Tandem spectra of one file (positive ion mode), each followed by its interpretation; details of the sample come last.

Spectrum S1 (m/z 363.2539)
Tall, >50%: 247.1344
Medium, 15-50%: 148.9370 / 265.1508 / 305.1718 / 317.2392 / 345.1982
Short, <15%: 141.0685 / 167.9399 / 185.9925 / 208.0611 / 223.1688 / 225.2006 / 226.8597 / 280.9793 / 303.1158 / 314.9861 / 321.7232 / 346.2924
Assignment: Best ion formula, uncertain: C22H35O4+. Much of the strong signal is not assigned to this ion. Observed at 10 s.

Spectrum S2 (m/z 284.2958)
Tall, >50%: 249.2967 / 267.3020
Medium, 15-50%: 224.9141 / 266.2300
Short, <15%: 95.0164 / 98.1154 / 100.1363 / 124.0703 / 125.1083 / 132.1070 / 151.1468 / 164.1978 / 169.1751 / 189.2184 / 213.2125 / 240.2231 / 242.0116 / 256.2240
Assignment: Best ion formula, uncertain: C18H38NO+. Much of the strong signal is not assigned to this ion. Observed at 14 s.

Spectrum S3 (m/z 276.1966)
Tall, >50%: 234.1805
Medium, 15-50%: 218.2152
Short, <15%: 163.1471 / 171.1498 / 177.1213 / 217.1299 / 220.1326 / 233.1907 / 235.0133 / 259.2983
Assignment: Composition C17H26NO2+; not identified further. A better scan would help confirm this. Much of the strong signal is not assigned to this ion. Observed at 16 s.

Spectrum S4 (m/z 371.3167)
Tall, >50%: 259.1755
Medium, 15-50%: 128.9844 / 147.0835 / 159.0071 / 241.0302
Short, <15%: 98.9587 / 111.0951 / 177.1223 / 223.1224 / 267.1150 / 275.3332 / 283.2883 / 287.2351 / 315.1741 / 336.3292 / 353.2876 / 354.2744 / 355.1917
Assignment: Best ion formula, uncertain: C22H43O4+. A better scan would help confirm this. Much of the strong signal is not assigned to this ion. Observed at 21 s.

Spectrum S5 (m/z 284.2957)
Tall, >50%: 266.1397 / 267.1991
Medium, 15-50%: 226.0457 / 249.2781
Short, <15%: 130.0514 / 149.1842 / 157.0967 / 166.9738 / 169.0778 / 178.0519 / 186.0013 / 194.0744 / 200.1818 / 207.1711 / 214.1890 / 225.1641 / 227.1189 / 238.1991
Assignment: Best ion formula, uncertain: C18H38NO+. Much of the strong signal is not assigned to this ion. Observed at 24 s.

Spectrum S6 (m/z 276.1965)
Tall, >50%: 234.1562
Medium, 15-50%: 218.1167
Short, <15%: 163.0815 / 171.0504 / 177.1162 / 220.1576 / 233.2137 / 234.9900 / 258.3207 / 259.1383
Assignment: Best ion formula, uncertain: C17H26NO2+. A better scan would help confirm this. Much of the strong signal is not assigned to this ion. Observed at 26 s.

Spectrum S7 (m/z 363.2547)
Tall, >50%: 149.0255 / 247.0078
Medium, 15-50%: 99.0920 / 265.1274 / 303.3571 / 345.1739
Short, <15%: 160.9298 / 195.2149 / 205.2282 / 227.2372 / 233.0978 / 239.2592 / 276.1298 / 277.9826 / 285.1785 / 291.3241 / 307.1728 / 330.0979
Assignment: Best ion formula, uncertain: C22H35O4+. A better scan would help confirm this. Much of the strong signal is not assigned to this ion. Observed at 32 s.

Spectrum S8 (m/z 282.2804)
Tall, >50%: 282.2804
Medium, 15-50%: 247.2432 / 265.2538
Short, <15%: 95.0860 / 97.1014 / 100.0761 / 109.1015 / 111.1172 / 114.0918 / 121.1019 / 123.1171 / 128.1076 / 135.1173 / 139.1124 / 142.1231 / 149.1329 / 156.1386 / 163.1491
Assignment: Tentatively the lipid FA 18:1 amide (C18H35NO, [M+H]+). Observed at 33 s.
Peak formulas, by exact mass: 95.0860: C7H11+ (C11H25NO lost); 97.1014: C7H13+ (C11H23NO lost); 100.0761: C5H10NO+ (C13H26 lost); 109.1015: C8H13+ (C10H23NO lost); 111.1172: C8H15+ (C10H21NO lost); 114.0918: C6H12NO+ (C12H24 lost); 121.1019: C9H13+ (C9H23NO lost); 123.1171: C9H15+ (C9H21NO lost); 128.1076: C7H14NO+ (C11H22 lost); 135.1173: C10H15+ (C8H21NO lost); 139.1124: C9H15O+ (C9H21N lost); 142.1231: C8H16NO+ (C10H20 lost); 149.1329: C11H17+ (C7H19NO lost); 156.1386: C9H18NO+ (C9H18 lost); 247.2432: C18H31+ (H2O + NH3 lost); 265.2538: C18H33O+ (NH3 lost); 282.2804: C18H36NO+ precursor

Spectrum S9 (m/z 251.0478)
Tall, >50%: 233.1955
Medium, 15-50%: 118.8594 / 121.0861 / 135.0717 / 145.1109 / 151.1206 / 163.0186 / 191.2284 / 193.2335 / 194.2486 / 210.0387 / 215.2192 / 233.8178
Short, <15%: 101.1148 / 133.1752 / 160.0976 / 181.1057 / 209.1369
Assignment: Unassigned. Observed at 34 s.

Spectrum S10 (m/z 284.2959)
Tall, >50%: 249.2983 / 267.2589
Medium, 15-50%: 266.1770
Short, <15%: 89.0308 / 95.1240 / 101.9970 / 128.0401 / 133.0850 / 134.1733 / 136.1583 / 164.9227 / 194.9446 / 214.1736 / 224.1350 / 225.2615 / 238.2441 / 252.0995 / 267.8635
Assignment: Best ion formula, uncertain: C18H38NO+. A better scan would help confirm this. Much of the strong signal is not assigned to this ion. Observed at 35 s.

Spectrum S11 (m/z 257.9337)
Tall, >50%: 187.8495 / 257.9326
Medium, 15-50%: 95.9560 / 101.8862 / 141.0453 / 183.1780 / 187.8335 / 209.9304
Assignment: Reads as inorganic or metal-containing ion. Observed at 37 s.

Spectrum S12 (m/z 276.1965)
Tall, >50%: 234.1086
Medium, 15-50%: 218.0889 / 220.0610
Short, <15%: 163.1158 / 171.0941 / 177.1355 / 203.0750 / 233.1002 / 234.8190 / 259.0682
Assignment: Best ion formula, uncertain: C17H26NO2+. A better scan would help confirm this. Much of the strong signal is not assigned to this ion. Observed at 38 s.

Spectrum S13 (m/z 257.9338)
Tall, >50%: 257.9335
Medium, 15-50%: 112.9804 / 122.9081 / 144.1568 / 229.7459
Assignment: Reads as inorganic or metal-containing ion. Observed at 48 s.

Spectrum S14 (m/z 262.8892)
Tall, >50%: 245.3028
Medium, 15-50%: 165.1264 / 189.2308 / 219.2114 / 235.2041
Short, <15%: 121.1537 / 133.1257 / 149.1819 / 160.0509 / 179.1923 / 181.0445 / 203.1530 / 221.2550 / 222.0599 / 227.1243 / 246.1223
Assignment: Reads as inorganic or metal-containing ion. A better scan would help confirm this. Observed at 50 s.

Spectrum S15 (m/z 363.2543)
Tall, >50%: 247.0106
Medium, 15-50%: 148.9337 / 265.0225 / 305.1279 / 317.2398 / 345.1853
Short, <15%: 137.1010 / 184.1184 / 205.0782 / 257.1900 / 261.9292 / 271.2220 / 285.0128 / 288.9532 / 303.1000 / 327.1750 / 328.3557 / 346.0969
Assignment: Best ion formula, uncertain: C22H35O4+. A better scan would help confirm this. Much of the strong signal is not assigned to this ion. Observed at 53 s.

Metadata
Organism: Homo sapiens
Instrument: LTQ Orbitrap Velos
Study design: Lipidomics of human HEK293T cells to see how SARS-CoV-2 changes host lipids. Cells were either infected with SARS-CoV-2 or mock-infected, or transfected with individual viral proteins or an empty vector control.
Preparation in this study: Bligh-Dyer chloroform/methanol/water extraction with internal standards; reverse-phase CSH C18 LC-MS/MS on Velos Orbitrap, positive mode, 34 min gradient.
Strain: HEK293T-ACE2
Treatment: SARS-CoV-2 infection (USA-WA1/2020)
Material: cells
Data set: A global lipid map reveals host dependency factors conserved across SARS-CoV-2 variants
